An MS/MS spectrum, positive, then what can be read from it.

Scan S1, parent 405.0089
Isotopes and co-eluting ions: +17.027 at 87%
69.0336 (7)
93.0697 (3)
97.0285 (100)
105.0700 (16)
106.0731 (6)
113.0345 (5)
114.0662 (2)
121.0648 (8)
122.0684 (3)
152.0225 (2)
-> Tentatively Uridine 5'-diphosphate, O=c1ccn(C2OC(COP(=O)(O)OP(=O)(O)O)C(O)C2O)c(=O)[nH]1 (C9H14N2O12P2, [M+H]+). Class: Pyrimidine nucleotides. Estimated probability 0.67. tR 12.8 min. Collision energy 40.
Ranked candidates for C9H14N2O12P2 [M+H]+: Uridine 5'-diphosphate, O=c1ccn(C2OC(COP(=O)(O)OP(=O)(O)O)C(O)C2O)c(=O)[nH]1: 0.67; not listed: 0.33
Assigned peaks: 121.0648: C8H9O+; 113.0345: C4H5N2O2+; 105.0700: C8H9+; 97.0285: C5H5O2+; 69.0336: C4H5O+

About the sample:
Source: Mus musculus
Mass spectrometer: Thermo Q Exactive Plus Orbitrap
Sample: time: 16 hours; genotype: wild type; dose: 20 ng/mL; material: bone marrow-derived macrophages; treatment: IL-4; chromatography: HILIC; XBridge Amide (100 x 4.6mm, 3.5um)
Study: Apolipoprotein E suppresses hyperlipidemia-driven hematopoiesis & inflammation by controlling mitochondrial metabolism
